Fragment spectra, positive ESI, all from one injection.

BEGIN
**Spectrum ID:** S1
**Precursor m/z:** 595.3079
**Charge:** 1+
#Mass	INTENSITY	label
123.0413	3	C5H8NaO2+
163.1124	3
179.0675	3	C8H12NaO3+
181.0833	7	C8H14NaO3+
189.1117	3	C9H17O4+
193.0835	5	C9H14NaO3+
195.0990	8	C9H16NaO3+
197.0783	4	C8H14NaO4+
209.0786	3	C9H14NaO4+
211.0936	11	C9H16NaO4+
221.1152	5
223.0931	2	C10H16NaO4+
227.1271	7	C12H19O4+
237.0738	3
237.1086	4	C11H18NaO4+
249.1090	4	C12H18NaO4+
253.1040	4	C11H18NaO5+
263.1256	3
267.1208	3
277.1414	4
293.1703	3	C15H26NaO4+
295.1494	3
309.1311	3
323.1446	3	C15H24NaO6+
337.1590	3
349.1970	3	C18H30NaO5+
351.1779	4
351.2132	2	C18H32NaO5+
363.1796	3	C20H27O6+
365.1928	3	C18H30NaO6+
385.2213	3	C20H33O7+
407.2026	41	C20H32NaO7+
421.2185	13	C21H34NaO7+
423.1963	14	C20H32NaO8+
437.2130	16	C21H34NaO8+
595.3049	100	C29H48NaO11+ precursor
END
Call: Best ion formula, uncertain: C29H48NaO11+. Observed at 8.7 min.

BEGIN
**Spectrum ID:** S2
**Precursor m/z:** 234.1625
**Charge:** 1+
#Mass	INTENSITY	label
69.0695	2	C5H9+
71.0488	1
71.0859	1
81.0695	3	C6H9+
83.0852	8	C6H11+
85.0644	1
86.0598	1	C4H8NO+
93.0698	1	C7H9+
95.0852	3	C7H11+
97.0645	3	C6H9O+
97.1008	7	C7H13+
99.0801	1
100.0753	4	C5H10NO+
107.0852	4	C8H11+
109.1008	2	C8H13+
111.0802	4	C7H11O+
111.1163	1
114.0911	5	C6H12NO+
121.1008	3	C9H13+
123.1167	2	C9H15+
125.0959	3	C8H13O+
128.1068	4	C7H14NO+
135.1166	2
137.1320	1
139.1118	1
139.1478	1	C10H19+
142.1224	2	C8H16NO+
156.1385	1	C9H18NO+
156.1745	1	C10H22N+
163.1479	23
181.1584	12
190.0414	1
198.1850	18	C12H24NO+
214.0415	1
222.0462	1
234.1615	100	C12H25ClNO+ precursor
END
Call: Best ion formula, uncertain: C12H25ClNO+. Observed at 8.7 min.

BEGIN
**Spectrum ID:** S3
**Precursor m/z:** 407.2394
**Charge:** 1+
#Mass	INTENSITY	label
95.0856	2	C7H11+
107.0856	2	C8H11+
109.1012	2	C8H13+
137.0960	2	C9H13O+
181.0840	2
193.0841	2
195.1009	2	C11H15O3+
205.1211	2	C13H17O2+
207.0998	2
221.1170	3	C13H17O3+
223.0955	3	C12H15O4+
235.1311	3
237.1105	2	C13H17O4+
249.1472	3	C15H21O3+
251.1241	3	C12H20NaO4+
263.1631	2	C16H23O3+
265.1418	3	C15H21O4+
275.1991	2	C18H27O2+
277.1781	2	C17H25O3+
279.1568	3	C14H24NaO4+
289.2161	2	C19H29O2+
291.1575	3
291.1935	2
293.1733	3	C17H25O4+
303.2312	2	C20H31O2+
305.1690	3
307.1884	2	C18H27O4+
319.1894	4	C19H27O4+
333.2046	3	C20H29O4+
347.1837	2
347.2189	9	C19H32NaO4+
361.2336	4	C20H34NaO4+
375.2129	4	C20H32NaO5+
389.2285	3	C21H34NaO5+
389.2725	3
407.2406	100	C21H36NaO6+ precursor
END
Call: Best ion formula, uncertain: C21H36NaO6+. Observed at 8.7 min.

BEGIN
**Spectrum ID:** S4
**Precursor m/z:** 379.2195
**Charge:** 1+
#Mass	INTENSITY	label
81.0700	35	C6H9+
95.0855	41	C7H11+
107.0856	36	C8H11+
109.1010	53	C8H13+
119.0851	99	C9H11+
121.1010	44	C9H13+
133.1013	36	C10H13+
149.0957	37	C10H13O+
149.1327	32	C11H17+
151.0740	36	C9H11O2+
163.1114	38	C11H15O+
165.0898	36	C10H13O2+
193.0837	39	C9H14NaO3+
207.0999	51
207.1370	44	C13H19O2+
209.0790	37
223.1320	37	C13H19O3+
235.1315	45	C14H19O3+
237.1102	43
249.1466	36
263.1617	54	C14H24NaO3+
265.1417	35	C15H21O4+
275.1992	42
277.1779	74
279.1571	33
291.1913	84
305.1740	34	C18H25O4+
317.2464	35
319.1877	85	C17H28NaO4+
319.2255	74
333.2040	45
343.2257	42
347.1900	78
361.1982	41
361.2360	100
361.2741	35
END
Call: Ion formula C18H32N2NaO5+; adduct and structure open. This ion alone may not settle the call. Observed at 8.8 min.

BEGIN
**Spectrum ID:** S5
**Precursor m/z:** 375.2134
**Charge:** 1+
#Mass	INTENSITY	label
81.0694	1	C6H9+
95.0485	1	C6H7O+
95.0847	1	C7H11+
107.0843	1	C8H11+
109.1009	1	C8H13+
119.0845	1	C9H11+
121.1000	1	C9H13+
123.0795	1	C8H11O+
123.1157	1	C9H15+
135.1156	1	C10H15+
137.0951	1	C9H13O+
147.1152	1
149.0947	1	C10H13O+
151.0737	1
151.1107	1	C10H15O+
161.0941	1	C9H14NaO+
165.0889	1	C8H14NaO2+
165.1266	1	C11H17O+
173.0944	1
245.1513	1	C14H22NaO2+
249.0734	1	C11H14NaO5+
273.1806	1
287.1594	1
313.2125	8	C19H30NaO2+
315.1910	2	C18H28NaO3+
329.2068	1	C19H30NaO3+
329.2447	1
331.2230	11	C19H32NaO3+
339.1922	1
339.2297	1
343.1860	1	C19H28NaO4+
357.1666	1
357.2016	3	C20H30NaO4+
357.2393	3
357.2766	2
375.2108	100	C20H32NaO5+ precursor
END
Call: Ion C20H32NaO5+, likely [M+Na]+ of C20H32O5; structure open. Observed at 8.8 min.
Chance of each structure for C20H32O5 [M+Na]+: Neorustmicin D, CCC1OC(=O)C(C)C(O)C(=O)CC(C)=CC(C)C(O)C(C)=CC1C (14%); Narbonolide, CCC1OC(=O)C(C)C(=O)C(C)C(O)C(C)CC(C)C(=O)C=CC1C (8%); Neorustmicin C, CCC1OC(=O)C(C)C(O)C(C)=CC(=O)CC(C)C(O)C(C)=CC1C (7%); something else (71%)

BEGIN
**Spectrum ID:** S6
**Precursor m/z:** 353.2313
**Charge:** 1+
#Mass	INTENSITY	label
81.0697	16	C6H9+
85.0646	13	C5H9O+
93.0696	12	C7H9+
95.0849	24	C7H11+
107.0850	23	C8H11+
109.1007	31	C8H13+
119.0853	13	C9H11+
121.1009	13	C9H13+
123.0800	11	C8H11O+
123.1162	14	C9H15+
125.0954	18	C8H13O+
135.0798	13	C9H11O+
135.1160	21	C10H15+
137.0953	19	C9H13O+
139.0364	15
145.1008	15	C11H13+
147.1165	16	C11H15+
149.1317	20	C11H17+
151.0739	16
151.1477	11	C11H19+
159.1167	12	C12H15+
163.1480	11	C12H19+
165.0899	17	C10H13O2+
175.1118	13	C12H15O+
177.0901	11	C11H13O2+
179.1050	18
191.1049	11
191.1425	12	C13H19O+
193.1207	19
265.1410	19
279.1584	12	C16H23O4+
290.1802	21
317.2086	16
321.2025	18
335.2220	14
353.2296	100	C20H33O5+ precursor
END
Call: Ion C20H33O5+, likely [M+H]+ of C20H32O5; structure open. Observed at 8.8 min.

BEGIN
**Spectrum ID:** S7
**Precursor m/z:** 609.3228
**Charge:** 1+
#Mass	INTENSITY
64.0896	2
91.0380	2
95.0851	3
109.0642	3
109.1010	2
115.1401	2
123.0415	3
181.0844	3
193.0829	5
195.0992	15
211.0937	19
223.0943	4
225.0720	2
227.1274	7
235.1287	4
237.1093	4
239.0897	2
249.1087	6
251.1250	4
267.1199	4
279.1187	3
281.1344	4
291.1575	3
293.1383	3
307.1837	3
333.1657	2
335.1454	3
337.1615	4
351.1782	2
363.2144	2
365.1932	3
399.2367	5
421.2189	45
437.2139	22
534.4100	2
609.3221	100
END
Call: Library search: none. Tentative formulas, best first: C30H50NaO11+ 0.26. Low-mass fragments fit 109.0642 C7H9O+, 95.0851 C7H11+. Observed at 8.9 min.

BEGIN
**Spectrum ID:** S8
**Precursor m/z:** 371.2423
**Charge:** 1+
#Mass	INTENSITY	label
57.0704	15	C4H9+
67.0543	7	C5H7+
81.0693	14	C6H9+
83.0488	7	C5H7O+
83.0851	17	C6H11+
85.0647	7	C5H9O+
93.0697	8	C7H9+
95.0852	18	C7H11+
97.0646	6	C6H9O+
97.1008	42	C7H13+
99.0442	6	C5H7O2+
107.0852	17	C8H11+
109.1008	36	C8H13+
111.0802	8	C7H11O+
119.0856	6	C9H11+
121.1008	7	C9H13+
123.1162	7	C9H15+
125.0958	100	C8H13O+
127.1114	52	C8H15O+
133.1007	7	C10H13+
135.0800	11	C9H11O+
135.1164	10	C10H15+
143.0697	6	C7H11O3+
143.1062	9	C8H15O2+
145.1006	7	C11H13+
153.0909	9	C9H13O2+
159.1165	7	C12H15+
171.1021	23
171.1154	6	C13H15+
189.1118	82	C9H17O4+
227.1269	14	C12H19O4+
268.2622	7
353.1733	10
353.2099	21
353.2473	19
371.2478	43
END
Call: Ion C20H35O6+, likely [M+H]+ of C20H34O6; structure open. Observed at 8.9 min.

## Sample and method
Source given for the study: environmental samples
Acquired on: LTQ Orbitrap Elite
Material: sea spray aerosol on filter
Data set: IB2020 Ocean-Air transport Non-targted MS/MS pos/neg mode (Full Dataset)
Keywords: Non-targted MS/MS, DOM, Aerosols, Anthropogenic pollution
